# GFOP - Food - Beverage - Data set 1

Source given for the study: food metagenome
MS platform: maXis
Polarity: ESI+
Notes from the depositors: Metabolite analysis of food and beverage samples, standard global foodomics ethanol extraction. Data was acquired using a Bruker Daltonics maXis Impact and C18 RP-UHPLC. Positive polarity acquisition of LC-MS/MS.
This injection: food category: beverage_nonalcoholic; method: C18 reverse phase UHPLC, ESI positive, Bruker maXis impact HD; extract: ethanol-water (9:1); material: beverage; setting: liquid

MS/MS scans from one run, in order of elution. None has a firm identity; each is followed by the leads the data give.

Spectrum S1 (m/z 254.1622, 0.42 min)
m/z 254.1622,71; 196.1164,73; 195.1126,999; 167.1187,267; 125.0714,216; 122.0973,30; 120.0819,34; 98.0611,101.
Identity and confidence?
Tentatively Verpacamide A, NC(N)=NCCCC1NC(=O)C2CCCN2C1=O or a related isomer (C11H19N5O2, [M+H]+). Likely class: Carboxylic acids and derivatives.
Fragment ions: 98.0611 C5H8NO+ (loss of C6H12N4O); 125.0714 C6H9N2O+ (loss of C5H11N3O); 167.1187 C9H15N2O+ (loss of C2H5N3O); 195.1126 C8H13N5O+•; 254.1622 precursor
Candidates for C11H19N5O2 [M+H]+, with the chance of each: Verpacamide A, NC(N)=NCCCC1NC(=O)C2CCCN2C1=O, p=68%; something else, p=32%

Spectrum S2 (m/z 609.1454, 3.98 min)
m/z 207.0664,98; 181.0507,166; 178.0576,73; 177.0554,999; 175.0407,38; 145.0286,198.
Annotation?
Best ion formula, uncertain: C27H29O16+.
Fragment ions: 145.0286 C9H5O2+; 177.0554 C10H9O3+; 181.0507 C9H9O4+; 207.0664 C11H11O4+

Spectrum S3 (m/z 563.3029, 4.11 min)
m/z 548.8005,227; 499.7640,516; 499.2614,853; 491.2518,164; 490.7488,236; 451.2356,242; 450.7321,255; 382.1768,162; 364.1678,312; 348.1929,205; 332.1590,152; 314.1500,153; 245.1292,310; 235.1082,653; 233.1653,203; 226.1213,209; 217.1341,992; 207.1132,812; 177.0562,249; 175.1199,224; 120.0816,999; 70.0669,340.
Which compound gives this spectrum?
Small ions: 120.0816 C8H10N+. Possible markers: 120.0816 (phenylalanine immonium).

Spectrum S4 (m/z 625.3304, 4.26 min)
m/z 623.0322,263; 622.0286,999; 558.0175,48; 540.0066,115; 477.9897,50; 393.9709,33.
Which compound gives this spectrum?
Best ion formula, uncertain: C30H46N6NaO7+. This ion alone may not settle the call. Much of the strong signal is not assigned to this ion.

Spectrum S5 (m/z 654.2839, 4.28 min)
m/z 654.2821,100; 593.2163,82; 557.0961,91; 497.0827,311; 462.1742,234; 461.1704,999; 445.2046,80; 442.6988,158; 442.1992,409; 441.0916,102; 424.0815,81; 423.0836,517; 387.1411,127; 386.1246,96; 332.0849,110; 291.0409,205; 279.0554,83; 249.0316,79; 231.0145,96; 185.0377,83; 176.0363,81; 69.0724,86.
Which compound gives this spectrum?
Unassigned.

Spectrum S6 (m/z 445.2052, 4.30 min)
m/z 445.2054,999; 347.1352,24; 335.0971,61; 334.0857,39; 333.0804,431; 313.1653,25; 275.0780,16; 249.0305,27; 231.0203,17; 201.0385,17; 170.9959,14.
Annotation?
Tentatively 1-Octen-3-yl primeveroside, C=CC(CCCCC)OC1OC(COC2OCC(O)C(O)C2O)C(O)C(O)C1O or a related isomer (C19H34O10, [M+Na]+).
Fragment ions: 333.0804 C11H18NaO10+ (loss of C8H16); 335.0971 C11H20NaO10+ (loss of C8H14); 347.1352 C15H23O9+ (loss of C4H11NaO); 445.2054 precursor
Candidates for C19H34O10 [M+Na]+, with the chance of each: 1-Octen-3-yl primeveroside, C=CC(CCCCC)OC1OC(COC2OCC(O)C(O)C2O)C(O)C(O)C1O, p=33%; something else, p=67%

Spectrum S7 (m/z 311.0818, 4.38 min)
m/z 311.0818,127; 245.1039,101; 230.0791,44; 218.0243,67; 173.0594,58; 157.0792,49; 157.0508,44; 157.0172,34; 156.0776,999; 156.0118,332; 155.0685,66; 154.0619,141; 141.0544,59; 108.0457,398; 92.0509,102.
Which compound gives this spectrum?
Likely Sulfadimethoxine, COc1cc(NS(=O)(=O)c2ccc(N)cc2)nc(OC)n1 (C12H14N4O4S, [M+H]+). Likely class: Benzene and substituted derivatives.
Fragment ions: 92.0509 C6H6N+ from *c1ccc(N)cc1; 108.0457 C6H6NO+; 154.0619 C6H8N3O2+ from *Nc1cc(OC)nc(OC)n1; 156.0118 C6H6NO2S+ from *S(=O)(=O)c1ccc(N)cc1; 156.0776 C6H10N3O2+ from *Nc1cc(OC)nc(OC)n1; 218.0243 C6H8N3O4S+ from *S(=O)(=O)Nc1cc(OC)nc(OC)n1; 245.1039 C12H13N4O2+ (loss of H2O2S); 311.0818 precursor
Candidates for C12H14N4O4S [M+H]+, with the chance of each: Sulfadimethoxine, COc1cc(NS(=O)(=O)c2ccc(N)cc2)nc(OC)n1, p=79%; sulphamoprine, COc1cc(OC)nc(NS(=O)(=O)c2ccc(N)cc2)n1, p=9%; Sulfadoxine, COc1ncnc(NS(=O)(=O)c2ccc(N)cc2)c1OC, p=5%; something else, p=7%

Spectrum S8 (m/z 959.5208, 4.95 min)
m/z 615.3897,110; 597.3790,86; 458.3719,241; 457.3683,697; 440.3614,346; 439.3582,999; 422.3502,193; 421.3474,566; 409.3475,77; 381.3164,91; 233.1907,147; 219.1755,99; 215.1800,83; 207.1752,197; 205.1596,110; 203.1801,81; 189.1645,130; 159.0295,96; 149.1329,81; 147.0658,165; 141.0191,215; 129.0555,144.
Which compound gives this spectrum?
Tentatively CC1OC(OC2C(OC3C(OC4CCC5(C)C(CCC6(C)C5CC=C5C7CC(C)(CO)CC(O)C7(C)CCC56C)C4(C)CO)OC(C(=O)O)C(O)C3O)OC(CO)C(O)C2O)C(O)C(O)C1O or a related isomer (C48H78O19, [M+H]+).
Fragment ions: 129.0555 C6H9O3+; 141.0191 C6H5O4+; 147.0658 C6H11O4+; 149.1329 C11H17+; 159.0295 C6H7O5+; 189.1645 C14H21+; 203.1801 C15H23+; 205.1596 C14H21O+; 207.1752 C14H23O+; 215.1800 C16H23+; 219.1755 C15H23O+; 233.1907 C16H25O+; 381.3164 C27H41O+; 409.3475 C29H45O+; 421.3474 C30H45O+; 439.3582 C30H47O2+; 457.3683 C30H49O3+; 597.3790 C36H53O7+; 615.3897 C36H55O8+
Candidates for C48H78O19 [M+H]+, with the chance of each: CC1OC(OC2C(OC3C(OC4CCC5(C)C(CCC6(C)C5CC=C5C7CC(C)(CO)CC(O)C7(C)CCC56C)C4(C)CO)OC(C(=O)O)C(O)C3O)OC(CO)C(O)C2O)C(O)C(O)C1O, p=26%; soyasaponin A3, CC1OC(OC2C(OC3C(OC4CCC5(C)C(CCC6(C)C5CC=C5C7CC(C)(C)C(O)C(O)C7(C)CCC56C)C4(C)CO)OC(C(=O)O)C(O)C3O)OC(CO)C(O)C2O)C(O)C(O)C1O, p=11%; CC1OC(OC2C(OC3C(OC4CCC5(C)C(CCC6(C)C5CC=C5C7CC(C)(CO)C(C)C(O)C7(C)CCC56C)C4CO)OC(C(=O)O)C(O)C3O)OC(CO)C(O)C2O)C(O)C(O)C1O, p=5%; something else, p=58%

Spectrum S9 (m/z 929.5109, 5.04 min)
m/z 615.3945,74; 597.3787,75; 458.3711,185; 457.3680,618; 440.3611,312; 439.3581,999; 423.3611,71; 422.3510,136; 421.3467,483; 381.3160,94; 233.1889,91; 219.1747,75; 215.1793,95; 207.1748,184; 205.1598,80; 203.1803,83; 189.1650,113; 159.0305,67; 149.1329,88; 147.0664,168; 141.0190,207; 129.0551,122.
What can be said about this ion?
Likely formula C47H76O18 ([M+H]+, ion C47H77O18+). Likely class: Prenol lipids.
Fragment ions: 129.0551 C6H9O3+; 141.0190 C6H5O4+; 147.0664 C6H11O4+; 149.1329 C11H17+; 159.0305 C6H7O5+; 189.1650 C14H21+; 203.1803 C15H23+; 205.1598 C14H21O+; 207.1748 C14H23O+; 219.1747 C15H23O+; 381.3160 C27H41O+; 421.3467 C30H45O+; 439.3581 C30H47O2+; 457.3680 C30H49O3+; 597.3787 C36H53O7+; 615.3945 C36H55O8+
Candidates for C47H76O18 [M+H]+, with the chance of each: CC1OC(OC2C(OC3C(OC4CCC5(C)C(CCC6(C)C5CC=C5C7CC(C)(CO)CC(O)C7(C)CCC56C)C4(C)CO)OC(C(=O)O)C(O)C3O)OCC(O)C2O)C(O)C(O)C1O, p=28%; CC1OC(OC2C(OC3C(OC4CCC5(C)C(CCC6(C)C5CC=C5C7CC(C)(C)C(O)C(O)C7(C)CCC56C)C4(C)CO)OC(C(=O)O)C(O)C3O)OCC(O)C2O)C(O)C(O)C1O, p=3%; something else, p=69%

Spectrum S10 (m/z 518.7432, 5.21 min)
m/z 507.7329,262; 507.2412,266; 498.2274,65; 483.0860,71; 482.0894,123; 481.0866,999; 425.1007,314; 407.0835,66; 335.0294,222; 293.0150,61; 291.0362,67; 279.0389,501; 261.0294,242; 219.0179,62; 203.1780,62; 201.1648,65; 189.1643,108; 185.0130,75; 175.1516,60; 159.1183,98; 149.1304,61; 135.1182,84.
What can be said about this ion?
Small ions: 159.1183 C12H15+, 135.1182 C10H15+.

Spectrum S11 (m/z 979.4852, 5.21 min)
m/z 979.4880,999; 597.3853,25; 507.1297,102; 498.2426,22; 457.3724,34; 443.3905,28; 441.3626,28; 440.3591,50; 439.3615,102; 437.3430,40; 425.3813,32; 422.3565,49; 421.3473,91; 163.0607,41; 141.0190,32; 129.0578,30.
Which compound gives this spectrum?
Best ion formula, uncertain: C48H76NaO19+. This ion alone may not settle the call.
Fragment ions: 141.0190 C6H5O4+; 163.0607 C6H11O5+; 422.3565 C30H46O+•; 425.3813 C30H49O+; 439.3615 C30H47O2+; 457.3724 C30H49O3+; 597.3853 C29H57O12+; 979.4880 precursor

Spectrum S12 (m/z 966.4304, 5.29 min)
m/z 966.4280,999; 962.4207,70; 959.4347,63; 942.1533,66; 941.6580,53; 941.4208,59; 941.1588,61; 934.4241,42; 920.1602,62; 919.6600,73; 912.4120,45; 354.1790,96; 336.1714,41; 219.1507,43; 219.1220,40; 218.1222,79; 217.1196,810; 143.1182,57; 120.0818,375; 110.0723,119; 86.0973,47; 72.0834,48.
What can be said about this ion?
Small ions: 120.0818 C8H10N+, 86.0973 C5H12N+. Possible markers: 120.0818 (phenylalanine immonium).

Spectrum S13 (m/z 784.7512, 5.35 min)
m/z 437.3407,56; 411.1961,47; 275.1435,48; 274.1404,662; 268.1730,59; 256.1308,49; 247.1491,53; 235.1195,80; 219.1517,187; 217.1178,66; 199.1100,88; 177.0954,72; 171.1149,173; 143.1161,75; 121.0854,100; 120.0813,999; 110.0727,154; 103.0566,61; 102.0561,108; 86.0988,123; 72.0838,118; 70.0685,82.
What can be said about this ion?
Small ions: 120.0813 C8H10N+, 102.0561 C4H8NO2+. Possible markers: 120.0813 (phenylalanine immonium).

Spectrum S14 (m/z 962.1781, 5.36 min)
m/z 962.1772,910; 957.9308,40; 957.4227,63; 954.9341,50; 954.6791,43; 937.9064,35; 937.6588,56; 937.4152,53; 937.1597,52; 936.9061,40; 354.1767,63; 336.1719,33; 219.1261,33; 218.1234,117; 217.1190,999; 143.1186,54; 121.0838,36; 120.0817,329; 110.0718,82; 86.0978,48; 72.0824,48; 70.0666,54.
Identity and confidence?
Small ions: 143.1186 C7H15N2O+, 120.0817 C8H10N+, 110.0718 C5H8N3+. Possible markers: 120.0817 (phenylalanine immonium).

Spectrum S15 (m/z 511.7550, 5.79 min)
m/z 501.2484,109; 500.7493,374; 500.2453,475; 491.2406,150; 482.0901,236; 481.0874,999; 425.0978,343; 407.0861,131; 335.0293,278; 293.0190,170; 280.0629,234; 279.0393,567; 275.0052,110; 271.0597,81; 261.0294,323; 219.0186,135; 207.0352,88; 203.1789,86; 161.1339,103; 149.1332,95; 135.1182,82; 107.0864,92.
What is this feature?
Small ions: 161.1339 C12H17+, 149.1332 C11H17+, 135.1182 C10H15+, 107.0864 C8H11+.

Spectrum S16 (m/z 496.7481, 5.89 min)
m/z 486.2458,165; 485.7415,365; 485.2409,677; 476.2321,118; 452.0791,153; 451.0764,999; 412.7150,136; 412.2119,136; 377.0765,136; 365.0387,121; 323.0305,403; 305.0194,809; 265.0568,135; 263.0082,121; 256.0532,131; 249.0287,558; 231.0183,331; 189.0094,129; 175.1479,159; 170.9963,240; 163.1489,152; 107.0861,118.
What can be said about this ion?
Small ions: 163.1489 C12H19+, 107.0861 C8H11+.

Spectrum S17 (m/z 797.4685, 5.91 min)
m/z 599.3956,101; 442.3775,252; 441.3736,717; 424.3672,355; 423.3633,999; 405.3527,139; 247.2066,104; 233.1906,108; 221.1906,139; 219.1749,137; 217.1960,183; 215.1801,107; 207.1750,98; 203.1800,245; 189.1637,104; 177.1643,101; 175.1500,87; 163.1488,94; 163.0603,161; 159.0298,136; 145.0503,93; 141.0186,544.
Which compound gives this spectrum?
Tentatively Soyasaponin III, CC1(C)CC(O)C2(C)CCC3(C)C(=CCC4C5(C)CCC(OC6OC(C(=O)O)C(O)C(O)C6OC6OC(CO)C(O)C(O)C6O)C(C)(CO)C5CCC43C)C2C1 or a related isomer (C42H68O14, [M+H]+). Likely class: Prenol lipids.
Fragment ions: 141.0186 C6H5O4+; 145.0503 C6H9O4+; 159.0298 C6H7O5+; 163.0603 C6H11O5+; 163.1488 C12H19+; 175.1500 C13H19+; 177.1643 C13H21+; 203.1800 C15H23+; 207.1750 C14H23O+; 215.1801 C16H23+; 217.1960 C16H25+; 219.1749 C15H23O+; 221.1906 C15H25O+; 233.1906 C16H25O+; 247.2066 C17H27O+; 405.3527 C30H45+; 423.3633 C30H47O+; 441.3736 C30H49O2+; 599.3956 C36H55O7+ (loss of C6H14O7)
Candidates for C42H68O14 [M+H]+, with the chance of each: Soyasaponin III, CC1(C)CC(O)C2(C)CCC3(C)C(=CCC4C5(C)CCC(OC6OC(C(=O)O)C(O)C(O)C6OC6OC(CO)C(O)C(O)C6O)C(C)(CO)C5CCC43C)C2C1, p=69%; CC1(C)CC2C3=CCC4C5(C)CCC(OC6OC(C(=O)O)C(O)C(O)C6OC6OC(CO)C(O)C(O)C6O)C(C)(CO)C5CCC4(C)C3(C)CCC2(C)CC1O, p=7%; something else, p=24%

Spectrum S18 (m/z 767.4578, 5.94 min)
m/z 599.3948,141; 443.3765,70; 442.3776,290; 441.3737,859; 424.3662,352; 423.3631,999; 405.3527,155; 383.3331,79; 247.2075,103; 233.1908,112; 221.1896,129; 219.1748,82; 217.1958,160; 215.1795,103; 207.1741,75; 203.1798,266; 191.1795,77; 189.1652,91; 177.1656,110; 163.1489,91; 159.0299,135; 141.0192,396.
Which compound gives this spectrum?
[M+H]+ of C41H66O13; probably Soyasaponin IV, CC1(C)CC(O)C2(C)CCC3(C)C(=CCC4C5(C)CCC(OC6OC(C(=O)O)C(O)C(O)C6OC6OCC(O)C(O)C6O)C(C)(CO)C5CCC43C)C2C1 or a near isomer.
Fragment ions: 141.0192 C6H5O4+; 159.0299 C6H7O5+; 163.1489 C12H19+; 177.1656 C13H21+; 189.1652 C14H21+; 191.1795 C14H23+; 203.1798 C15H23+; 215.1795 C16H23+; 217.1958 C16H25+; 219.1748 C15H23O+; 233.1908 C16H25O+; 247.2075 C17H27O+; 383.3331 C27H43O+; 405.3527 C30H45+; 423.3631 C30H47O+; 441.3737 C30H49O2+; 599.3948 C36H55O7+ (loss of C5H12O6)
Candidates for C41H66O13 [M+H]+, with the chance of each: Soyasaponin IV, CC1(C)CC(O)C2(C)CCC3(C)C(=CCC4C5(C)CCC(OC6OC(C(=O)O)C(O)C(O)C6OC6OCC(O)C(O)C6O)C(C)(CO)C5CCC43C)C2C1, p=31%; CC1(C)CC(O)C2(C)CCC3(C)C(=CCC4C5(C)CCC(OC6OC(C(=O)O)C(O)C(O)C6OC6OC(CO)C(O)C6O)C(C)(CO)C5CCC43C)C2C1, p=5%; something else, p=64%

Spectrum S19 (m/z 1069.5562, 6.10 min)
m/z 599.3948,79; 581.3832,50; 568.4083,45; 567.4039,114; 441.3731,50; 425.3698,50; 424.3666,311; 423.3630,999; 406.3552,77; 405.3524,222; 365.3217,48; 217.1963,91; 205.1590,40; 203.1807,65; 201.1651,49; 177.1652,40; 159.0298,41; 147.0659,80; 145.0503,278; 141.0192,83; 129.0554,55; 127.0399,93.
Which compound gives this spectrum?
[M+H]+ of C54H84O21; probably Soyasaponin bg, CC1=C(O)C(=O)CC(OC2CC(C)(C)CC3C4=CCC5C6(C)CCC(OC7OC(C(=O)O)C(O)C(O)C7OC7OC(CO)C(O)C(O)C7OC7OC(C)C(O)C(O)C7O)C(C)(CO)C6CCC5(C)C4(C)CCC23C)O1 or a near isomer.
Fragment ions: 127.0399 C6H7O3+; 129.0554 C6H9O3+; 141.0192 C6H5O4+; 145.0503 C6H9O4+; 147.0659 C6H11O4+; 159.0298 C6H7O5+; 201.1651 C15H21+; 203.1807 C15H23+; 205.1590 C14H21O+; 217.1963 C16H25+; 365.3217 C27H41+; 405.3524 C30H45+; 423.3630 C30H47O+; 441.3731 C30H49O2+; 599.3948 C36H55O7+
Candidates for C54H84O21 [M+H]+, with the chance of each: Soyasaponin bg, CC1=C(O)C(=O)CC(OC2CC(C)(C)CC3C4=CCC5C6(C)CCC(OC7OC(C(=O)O)C(O)C(O)C7OC7OC(CO)C(O)C(O)C7OC7OC(C)C(O)C(O)C7O)C(C)(CO)C6CCC5(C)C4(C)CCC23C)O1, p=72%; something else, p=28%

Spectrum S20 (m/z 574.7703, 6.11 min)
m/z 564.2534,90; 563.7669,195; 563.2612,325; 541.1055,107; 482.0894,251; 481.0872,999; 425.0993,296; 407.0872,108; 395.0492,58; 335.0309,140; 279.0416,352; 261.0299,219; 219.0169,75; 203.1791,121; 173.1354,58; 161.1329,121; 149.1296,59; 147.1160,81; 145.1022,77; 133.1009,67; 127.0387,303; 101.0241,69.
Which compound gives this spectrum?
Small ions: 161.1329 C12H17+, 145.1022 C11H13+, 101.0241 C4H5O3+.

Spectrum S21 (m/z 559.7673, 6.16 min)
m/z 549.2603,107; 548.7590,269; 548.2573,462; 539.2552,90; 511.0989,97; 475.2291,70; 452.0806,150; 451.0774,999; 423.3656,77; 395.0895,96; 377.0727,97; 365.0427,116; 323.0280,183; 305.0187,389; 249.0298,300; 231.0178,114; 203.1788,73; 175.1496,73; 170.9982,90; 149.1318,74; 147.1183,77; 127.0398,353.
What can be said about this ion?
Small ions: 147.1183 C11H15+, 127.0398 C6H7O3+.

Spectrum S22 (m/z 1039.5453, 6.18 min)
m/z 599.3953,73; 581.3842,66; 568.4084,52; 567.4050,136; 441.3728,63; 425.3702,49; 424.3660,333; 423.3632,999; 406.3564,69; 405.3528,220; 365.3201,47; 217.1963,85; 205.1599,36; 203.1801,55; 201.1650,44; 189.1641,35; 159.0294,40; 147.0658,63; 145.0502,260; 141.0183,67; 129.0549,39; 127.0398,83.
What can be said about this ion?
[M+H]+ of C53H82O20; probably 3-Rha(1-2)Ara(1-2)GluA-22-DDMP Soyasaponenol B (NMR), CC1=C(O)C(=O)CC(OC2CC(C)(C)CC3C4=CCC5C6(C)CCC(OC7OC(C(=O)O)C(O)C(O)C7OC7OCC(O)C(O)C7OC7OC(C)C(O)C(O)C7O)C(C)(CO)C6CCC5(C)C4(C)CCC23C)O1 or a near isomer. Likely class: Organooxygen compounds.
Fragment ions: 127.0398 C6H7O3+; 141.0183 C6H5O4+; 145.0502 C6H9O4+; 147.0658 C6H11O4+; 201.1650 C15H21+; 203.1801 C15H23+; 217.1963 C16H25+; 405.3528 C30H45+; 423.3632 C30H47O+; 441.3728 C30H49O2+; 581.3842 C36H53O6+; 599.3953 C36H55O7+
Candidates for C53H82O20 [M+H]+, with the chance of each: 3-Rha(1-2)Ara(1-2)GluA-22-DDMP Soyasaponenol B (NMR), CC1=C(O)C(=O)CC(OC2CC(C)(C)CC3C4=CCC5C6(C)CCC(OC7OC(C(=O)O)C(O)C(O)C7OC7OCC(O)C(O)C7OC7OC(C)C(O)C(O)C7O)C(C)(CO)C6CCC5(C)C4(C)CCC23C)O1, p=80%; something else, p=20%
